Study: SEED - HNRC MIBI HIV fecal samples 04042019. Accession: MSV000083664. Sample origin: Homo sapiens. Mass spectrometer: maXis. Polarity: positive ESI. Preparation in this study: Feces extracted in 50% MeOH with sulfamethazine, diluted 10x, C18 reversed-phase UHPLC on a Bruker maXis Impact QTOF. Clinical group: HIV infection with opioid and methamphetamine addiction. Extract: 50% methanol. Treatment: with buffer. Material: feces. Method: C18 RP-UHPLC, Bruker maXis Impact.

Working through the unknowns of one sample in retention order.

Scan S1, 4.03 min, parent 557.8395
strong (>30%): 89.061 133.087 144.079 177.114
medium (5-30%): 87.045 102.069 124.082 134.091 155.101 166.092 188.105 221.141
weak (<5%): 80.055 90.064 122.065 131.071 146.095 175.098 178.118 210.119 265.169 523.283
By mass alone: 89.061 C4H9O2+, 87.045 C4H7O2+. Possible markers: 89.061 (polyethylene glycol unit).

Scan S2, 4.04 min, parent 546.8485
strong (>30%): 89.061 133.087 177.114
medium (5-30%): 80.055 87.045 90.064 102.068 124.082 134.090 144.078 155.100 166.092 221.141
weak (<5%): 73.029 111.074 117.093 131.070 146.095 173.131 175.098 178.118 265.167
By mass alone: 89.061 C4H9O2+, 87.045 C4H7O2+. Possible markers: 89.061 (polyethylene glycol unit).

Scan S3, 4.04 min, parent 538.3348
strong (>30%): 89.061 102.069 133.087 177.114
medium (5-30%): 73.029 [C3H5O2+] 80.055 87.045 [C4H7O2+] 124.082 131.072 134.090 146.095 [C10H12N+] 155.100
weak (<5%): 86.097 90.064 111.073 115.075 117.092 120.081 144.080 159.103 175.098 221.142
[M+H]+ of C29H47NO8; a weak lead is Glu-CA, CC(CCC(=O)NC(CCC(=O)O)C(=O)O)C1CCC2C3C(O)CC4CC(O)CCC4(C)C3CC(O)C12C or something close to it. A better scan would help confirm this.
Possible structures for C29H47NO8 [M+H]+ (probability): 24% Glu-CA, CC(CCC(=O)NC(CCC(=O)O)C(=O)O)C1CCC2C3C(O)CC4CC(O)CCC4(C)C3CC(O)C12C; 76% other

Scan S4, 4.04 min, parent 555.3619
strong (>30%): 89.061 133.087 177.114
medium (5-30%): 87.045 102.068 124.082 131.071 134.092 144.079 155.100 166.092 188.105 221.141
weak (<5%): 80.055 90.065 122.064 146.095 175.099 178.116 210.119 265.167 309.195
By mass alone: 89.061 C4H9O2+, 87.045 C4H7O2+. Possible markers: 89.061 (polyethylene glycol unit).

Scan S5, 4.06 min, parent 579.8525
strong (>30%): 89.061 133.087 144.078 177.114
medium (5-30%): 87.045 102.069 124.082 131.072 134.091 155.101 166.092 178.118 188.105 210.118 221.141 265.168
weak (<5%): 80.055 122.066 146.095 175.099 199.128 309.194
By mass alone: 89.061 C4H9O2+, 87.045 C4H7O2+. Possible markers: 89.061 (polyethylene glycol unit).

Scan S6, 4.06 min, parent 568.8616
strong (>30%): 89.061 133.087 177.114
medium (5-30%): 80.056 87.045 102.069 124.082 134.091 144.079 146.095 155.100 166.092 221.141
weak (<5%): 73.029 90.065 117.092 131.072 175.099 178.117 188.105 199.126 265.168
By mass alone: 89.061 C4H9O2+, 87.045 C4H7O2+. Possible markers: 89.061 (polyethylene glycol unit).

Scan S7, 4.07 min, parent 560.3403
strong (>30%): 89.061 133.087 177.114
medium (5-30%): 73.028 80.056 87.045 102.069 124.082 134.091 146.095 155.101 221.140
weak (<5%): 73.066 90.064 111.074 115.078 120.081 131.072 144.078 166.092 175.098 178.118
By mass alone: 89.061 C4H9O2+, 87.045 C4H7O2+, 73.028 C3H5O2+. Possible markers: 89.061 (polyethylene glycol unit).

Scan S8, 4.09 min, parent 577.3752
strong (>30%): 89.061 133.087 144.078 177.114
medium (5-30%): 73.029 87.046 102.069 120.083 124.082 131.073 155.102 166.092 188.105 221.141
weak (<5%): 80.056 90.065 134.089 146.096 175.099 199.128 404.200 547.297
By mass alone: 89.061 C4H9O2+, 73.029 C3H5O2+. Possible markers: 89.061 (polyethylene glycol unit).

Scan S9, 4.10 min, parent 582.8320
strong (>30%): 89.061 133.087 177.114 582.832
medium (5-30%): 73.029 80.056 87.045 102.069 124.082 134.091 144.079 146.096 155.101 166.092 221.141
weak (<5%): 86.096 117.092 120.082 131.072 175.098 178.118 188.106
By mass alone: 89.061 C4H9O2+, 87.045 C4H7O2+, 73.029 C3H5O2+. Possible markers: 89.061 (polyethylene glycol unit).

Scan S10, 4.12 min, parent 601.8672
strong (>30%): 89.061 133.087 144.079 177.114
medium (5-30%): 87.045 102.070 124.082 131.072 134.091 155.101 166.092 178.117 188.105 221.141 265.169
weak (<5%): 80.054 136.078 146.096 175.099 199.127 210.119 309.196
By mass alone: 89.061 C4H9O2+, 87.045 C4H7O2+. Possible markers: 89.061 (polyethylene glycol unit).

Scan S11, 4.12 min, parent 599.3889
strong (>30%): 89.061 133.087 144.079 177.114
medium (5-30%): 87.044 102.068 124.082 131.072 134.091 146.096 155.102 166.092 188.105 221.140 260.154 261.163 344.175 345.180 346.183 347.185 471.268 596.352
By mass alone: 89.061 C4H9O2+, 87.044 C4H7O2+. Possible markers: 89.061 (polyethylene glycol unit).

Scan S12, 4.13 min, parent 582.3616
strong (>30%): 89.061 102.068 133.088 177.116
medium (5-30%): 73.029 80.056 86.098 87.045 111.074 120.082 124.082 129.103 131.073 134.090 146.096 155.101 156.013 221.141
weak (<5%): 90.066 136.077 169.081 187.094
By mass alone: 129.103 C6H13N2O+, 89.061 C4H9O2+, 87.045 C4H7O2+, 73.029 C3H5O2+. Possible markers: 89.061 (polyethylene glycol unit).

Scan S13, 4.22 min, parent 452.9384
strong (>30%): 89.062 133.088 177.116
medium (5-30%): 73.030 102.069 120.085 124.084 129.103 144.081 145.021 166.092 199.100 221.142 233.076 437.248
By mass alone: 144.081 C10H10N+, 129.103 C6H13N2O+.

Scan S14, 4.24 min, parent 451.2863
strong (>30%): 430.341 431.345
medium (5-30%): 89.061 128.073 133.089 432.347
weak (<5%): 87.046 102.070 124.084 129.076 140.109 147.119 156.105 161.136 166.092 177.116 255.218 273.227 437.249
Best ion formula, uncertain: C27H40NaO4+. This ion alone may not settle the call. Some main peaks are unassigned, so the spectrum may be mixed.

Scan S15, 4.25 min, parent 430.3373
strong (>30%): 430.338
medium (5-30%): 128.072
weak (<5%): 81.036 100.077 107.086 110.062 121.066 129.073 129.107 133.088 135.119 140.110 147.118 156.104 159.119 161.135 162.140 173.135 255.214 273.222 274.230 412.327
By mass alone: 128.072 C6H10NO2+. Ranked ion formulas (unconfirmed): C24H48NO3S+ 0.25.

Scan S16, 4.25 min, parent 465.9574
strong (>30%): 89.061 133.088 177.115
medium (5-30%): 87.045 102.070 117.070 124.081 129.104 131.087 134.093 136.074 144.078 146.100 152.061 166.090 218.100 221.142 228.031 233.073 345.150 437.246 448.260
By mass alone: 117.070 C9H9+, 89.061 C4H9O2+, 87.045 C4H7O2+. Possible markers: 89.061 (polyethylene glycol unit).

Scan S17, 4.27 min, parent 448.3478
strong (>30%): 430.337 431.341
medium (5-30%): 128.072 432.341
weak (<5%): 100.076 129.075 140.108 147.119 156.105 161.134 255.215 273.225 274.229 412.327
Mass differences fit H2O to 430.337. By mass alone: 128.072 C6H10NO2+. Ranked ion formulas (unconfirmed): C24H50NO4S+ 0.27.

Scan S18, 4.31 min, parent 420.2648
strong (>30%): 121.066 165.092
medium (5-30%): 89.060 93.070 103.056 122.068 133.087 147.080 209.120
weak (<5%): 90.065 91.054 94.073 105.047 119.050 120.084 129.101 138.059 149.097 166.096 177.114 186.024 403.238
By mass alone: 93.070 C7H9+, 89.060 C4H9O2+.

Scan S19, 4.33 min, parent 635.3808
strong (>30%): 448.265 449.268 465.292 466.295
medium (5-30%): 127.051 [C5H7N2O2+] 197.093 214.121 [C14H16NO+] 361.196 362.198 447.279 635.378 [C35H51N6O3S+ precursor]
weak (<5%): 89.062 91.056 100.077 [C5H10NO+] 120.082 131.085 140.056 171.097 252.178 [C15H26NS+] 378.224 450.269 467.299
Tentatively CC(C)c1nc(CN(C)C(=O)NC(CCN2CCOCC2)C(=O)NC(CCC(N)Cc2ccccc2)Cc2ccccc2)cs1 (C35H50N6O3S, [M+H]+). A better scan would help confirm this.
Possible structures for C35H50N6O3S [M+H]+ (probability): 61% CC(C)c1nc(CN(C)C(=O)NC(CCN2CCOCC2)C(=O)NC(CCC(N)Cc2ccccc2)Cc2ccccc2)cs1; 39% other

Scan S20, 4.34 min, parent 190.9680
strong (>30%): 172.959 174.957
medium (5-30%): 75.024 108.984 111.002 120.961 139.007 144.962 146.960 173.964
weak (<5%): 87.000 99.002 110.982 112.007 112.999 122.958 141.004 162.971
C7H5Cl2O2+; most likely C7H4Cl2O2 as [M+H]+. No structure assigned.

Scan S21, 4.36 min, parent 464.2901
strong (>30%): 121.065 [C8H9O+] 165.092 [C10H13O2+]
medium (5-30%): 89.060 [C4H9O2+] 93.070 [C7H9+] 122.069 133.087 [C6H13O3+] 147.081 [C10H11O+] 177.112 [C8H17O4+] 209.119
weak (<5%): 77.038 91.056 94.073 103.055 105.045 119.086 134.091 148.086 166.096 444.315 447.265 448.265 449.265
Tentatively OCCOCCOCCOCCOCCOCCOCCOCCOc1ccccc1 (C22H38O9, [M+NH4]+). Class: Phenol ethers.
Possible structures for C22H38O9 [M+NH4]+ (probability): 65% OCCOCCOCCOCCOCCOCCOCCOCCOc1ccccc1; 35% other

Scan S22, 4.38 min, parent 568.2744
strong (>30%): 156.012
medium (5-30%): 108.045 [C6H6NO+] 129.070 [C10H9+] 157.015 202.160 241.103 245.167 261.163 392.204 393.207 418.183
weak (<5%): 92.050 115.076 120.081 [C8H10N+] 146.098 158.009 [C5H4NO5+] 164.109 189.104 [C8H17N2OS+] 200.145 237.198 246.169 263.178
C27H42N3O8S+; most likely C27H41N3O8S as [M+H]+. No structure assigned. Class: Benzene and substituted derivatives.
